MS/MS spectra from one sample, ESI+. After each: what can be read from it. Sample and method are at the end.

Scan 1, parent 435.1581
vs [> 70 %]	435.159 [C24H28KO5+ (precursor)]
m [10–30 %]	343.131	399.195
w [≤ 10 %]	119.086 [C9H11+]	120.089	121.092	133.066 [C9H9O+]	134.068	135.079 [C9H11O+]	136.082	149.067	175.017	227.046 [C12H12KO2+]	235.148	283.113 [C21H15O+ (C3H13KO4 lost)]	283.147	284.150	287.069 [C14H16KO4+ (C10H12O lost)]	301.154	315.171	331.039	343.160	356.982	381.312	399.229	399.253	399.279	399.298	417.218	417.301	418.222
-> Ion C24H28KO5+, likely [M+K]+ of C24H28O5; structure open. This ion alone may not settle the call. Confidence 0.71. RT = 56 s

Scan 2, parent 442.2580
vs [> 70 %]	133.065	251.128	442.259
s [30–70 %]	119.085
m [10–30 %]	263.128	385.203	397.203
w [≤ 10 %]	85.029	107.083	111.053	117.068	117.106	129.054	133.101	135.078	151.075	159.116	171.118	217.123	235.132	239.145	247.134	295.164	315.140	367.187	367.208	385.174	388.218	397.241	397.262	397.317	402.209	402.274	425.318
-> By mass alone: 119.085 C9H11+. Candidate ion formulas, none certain: C26H36NO5+ (79% of fragment height). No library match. RT = 58 s

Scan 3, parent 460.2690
vs [> 70 %]	415.213 [C24H31O6+ (C2H7N lost)]	460.271 [C26H38NO6+ (precursor)]
s [30–70 %]	119.086 [C9H11+]
m [10–30 %]	135.080 [C9H11O+]	281.139 [C15H21O5+ (C11H17NO lost)]
w [≤ 10 %]	107.086	117.071	129.055	133.065 [C9H9O+]	147.065	157.101	177.128	249.113	295.120	309.170 [C17H25O5+ (C9H13NO lost)]	309.242	327.254	331.130	377.092	383.186	395.103	397.205	425.233 [C26H33O5+ (H2O + NH3 lost)]	434.182	443.243	451.166	451.215	451.300
-> Ion formula probably C26H38NO6+. Confidence 0.59. RT = 59 s

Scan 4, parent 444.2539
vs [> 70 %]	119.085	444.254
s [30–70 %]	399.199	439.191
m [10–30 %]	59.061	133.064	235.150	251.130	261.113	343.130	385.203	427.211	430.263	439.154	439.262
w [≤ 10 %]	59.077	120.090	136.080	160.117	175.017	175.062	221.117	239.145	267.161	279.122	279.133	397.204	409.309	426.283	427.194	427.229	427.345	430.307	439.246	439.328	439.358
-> Losses from the precursor: NH3 to 427.229. By mass alone: 59.061 C2H7N2+. No confident formula. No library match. RT = 61 s

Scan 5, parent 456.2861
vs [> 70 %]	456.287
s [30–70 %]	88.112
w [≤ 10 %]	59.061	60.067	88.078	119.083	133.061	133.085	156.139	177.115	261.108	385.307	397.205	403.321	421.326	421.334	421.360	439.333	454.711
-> By mass alone: 88.112 C5H14N+, 59.061 C2H7N2+. No confident formula. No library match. RT = 53 s

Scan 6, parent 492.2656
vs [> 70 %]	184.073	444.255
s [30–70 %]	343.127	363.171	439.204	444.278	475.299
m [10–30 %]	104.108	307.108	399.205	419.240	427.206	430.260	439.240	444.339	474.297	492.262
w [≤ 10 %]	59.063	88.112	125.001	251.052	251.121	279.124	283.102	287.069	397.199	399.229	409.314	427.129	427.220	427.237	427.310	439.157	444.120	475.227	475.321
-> By mass alone: 104.108 C5H14NO+, 88.112 C5H14N+. No confident formula. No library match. RT = 61 s

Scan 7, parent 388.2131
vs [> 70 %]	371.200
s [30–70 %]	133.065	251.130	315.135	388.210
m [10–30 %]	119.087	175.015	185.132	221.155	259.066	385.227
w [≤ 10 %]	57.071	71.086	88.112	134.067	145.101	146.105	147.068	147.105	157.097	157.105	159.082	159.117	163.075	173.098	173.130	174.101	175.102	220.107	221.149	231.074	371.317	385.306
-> Losses from the precursor: C8H13NO5 to 185.132. By mass alone: 159.117 C12H15+. No confident formula. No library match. RT = 58 s

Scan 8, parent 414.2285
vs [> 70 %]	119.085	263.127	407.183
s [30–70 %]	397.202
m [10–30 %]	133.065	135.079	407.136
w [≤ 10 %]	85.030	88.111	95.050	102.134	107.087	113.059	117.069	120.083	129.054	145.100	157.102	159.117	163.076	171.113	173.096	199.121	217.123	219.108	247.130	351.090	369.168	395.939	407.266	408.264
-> Losses from the precursor: NH3 to 397.202. By mass alone: 159.117 C12H15+. No confident formula. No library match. RT = 60 s

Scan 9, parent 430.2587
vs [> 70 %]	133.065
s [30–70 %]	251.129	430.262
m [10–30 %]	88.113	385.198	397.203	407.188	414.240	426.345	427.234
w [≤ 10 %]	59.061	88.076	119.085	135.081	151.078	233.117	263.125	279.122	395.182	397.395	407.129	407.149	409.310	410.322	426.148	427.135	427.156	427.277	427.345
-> Losses from the precursor: C2H7N to 385.198. By mass alone: 88.113 C5H14N+. Candidate ion formulas, none certain: C25H36NO5+ (58% of fragment height). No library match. RT = 61 s

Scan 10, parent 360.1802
vs [> 70 %]	163.075 [C10H11O2+ (C10H15NO3 lost)]
m [10–30 %]	105.034 [C7H5O+]	343.155 [C20H23O5+ (NH3 lost)]
w [≤ 10 %]	53.042	297.140	343.217	343.247	344.367	360.181 [C20H26NO5+ (precursor)]
-> [M+NH4]+ of C20H22O5; a weak lead is Di(propylene glycol) dibenzoate, CC(COCC(C)OC(=O)c1ccccc1)OC(=O)c1ccccc1 or something close to it. Confidence 0.64. RT = 60 s.
Possible structures for C20H22O5 [M+NH4]+ (probability): Di(propylene glycol) dibenzoate, CC(COCC(C)OC(=O)c1ccccc1)OC(=O)c1ccccc1 0.29; 2-(2-benzoyloxypropoxy)propyl benzoate, CC(COC(=O)c1ccccc1)OCC(C)OC(=O)c1ccccc1 0.10; 2-(1-benzoyloxypropan-2-yloxy)propyl benzoate, CC(COC(=O)c1ccccc1)OC(C)COC(=O)c1ccccc1 0.08; 3-(3-benzoyloxypropoxy)propyl benzoate, O=C(OCCCOCCCOC(=O)c1ccccc1)c1ccccc1 0.07; none of these 0.46

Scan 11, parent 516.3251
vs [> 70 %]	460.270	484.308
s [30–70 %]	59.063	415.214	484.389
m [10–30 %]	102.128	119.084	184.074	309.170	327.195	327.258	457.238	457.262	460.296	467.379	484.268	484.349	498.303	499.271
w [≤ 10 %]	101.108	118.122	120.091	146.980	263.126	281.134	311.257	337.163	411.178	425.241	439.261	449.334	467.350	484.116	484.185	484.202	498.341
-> By mass alone: 118.122 C6H16NO+, 102.128 C6H16N+, 101.108 C5H13N2+. No confident formula. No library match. RT = 60 s

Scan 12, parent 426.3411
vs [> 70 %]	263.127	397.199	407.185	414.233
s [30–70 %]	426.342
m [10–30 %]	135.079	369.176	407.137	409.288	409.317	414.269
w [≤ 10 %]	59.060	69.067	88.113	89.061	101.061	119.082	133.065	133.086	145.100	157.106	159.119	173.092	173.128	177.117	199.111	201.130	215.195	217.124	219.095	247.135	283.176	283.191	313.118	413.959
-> Ion formula probably C21H48NO7+. A better scan would help confirm this. Much of the strong signal is not assigned to this ion. RT = 61 s

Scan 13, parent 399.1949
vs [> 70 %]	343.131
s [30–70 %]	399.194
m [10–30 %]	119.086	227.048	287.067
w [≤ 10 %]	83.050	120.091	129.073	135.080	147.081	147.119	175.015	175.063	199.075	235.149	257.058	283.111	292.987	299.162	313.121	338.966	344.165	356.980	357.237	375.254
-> Losses from the precursor: C4H8 to 343.131. By mass alone: 119.086 C9H11+. Candidate ion formulas, none certain: C19H31N2O5S+ (83% of fragment height). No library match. RT = 55 s

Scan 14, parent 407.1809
vs [> 70 %]	407.182 [C23H28NaO5+ (precursor)]
s [30–70 %]	163.075 [C10H11O2+]
w [≤ 10 %]	84.081	133.066 [C9H9O+]	190.930	208.960	295.030	351.100	389.331
-> Ion formula probably C23H28NaO5+. This ion alone may not settle the call. Confidence 0.85. RT = 60 s

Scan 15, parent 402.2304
vs [> 70 %]	133.065 [C9H9O+]
s [30–70 %]	251.128 [C14H19O4+ (C9H13NO lost)]
m [10–30 %]	385.201 [C23H29O5+ (NH3 lost)]
w [≤ 10 %]	119.085	235.132	263.128	315.133	371.203	388.254	397.200	397.319	402.230 [C23H32NO5+ (precursor)]
-> Ion formula probably C23H32NO5+. Confidence 0.67. RT = 58 s

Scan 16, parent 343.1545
vs [> 70 %]	163.076 [C10H11O2+ (C10H12O3 lost)]
m [10–30 %]	105.034 [C7H5O+]	326.234	343.157 [C20H23O5+ (precursor)]
w [≤ 10 %]	53.041	83.049	278.009
-> Tentatively Di(propylene glycol) dibenzoate, CC(COCC(C)OC(=O)c1ccccc1)OC(=O)c1ccccc1 (C20H22O5, [M+H]+). Class: Benzene and substituted derivatives. Confidence 0.60. RT = 60 s.
Possible structures for C20H22O5 [M+H]+ (probability): Di(propylene glycol) dibenzoate, CC(COCC(C)OC(=O)c1ccccc1)OC(=O)c1ccccc1 0.60; 3-(3-benzoyloxypropoxy)propyl benzoate, O=C(OCCCOCCCOC(=O)c1ccccc1)c1ccccc1 0.13; 2-(2-benzoyloxypropoxy)propyl benzoate, CC(COC(=O)c1ccccc1)OCC(C)OC(=O)c1ccccc1 0.10; 2-(1-benzoyloxypropan-2-yloxy)propyl benzoate, CC(COC(=O)c1ccccc1)OC(C)COC(=O)c1ccccc1 0.06; 1-(1-benzoyloxypropoxy)propyl benzoate, CCC(OC(=O)c1ccccc1)OC(CC)OC(=O)c1ccccc1 0.04; none of these 0.07

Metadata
Source: Mus musculus
Preparation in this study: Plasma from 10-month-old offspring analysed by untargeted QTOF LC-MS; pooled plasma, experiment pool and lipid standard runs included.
This injection: time: 10 months; material: plasma; treatment: maternal Western high-fat diet, no BPA
Data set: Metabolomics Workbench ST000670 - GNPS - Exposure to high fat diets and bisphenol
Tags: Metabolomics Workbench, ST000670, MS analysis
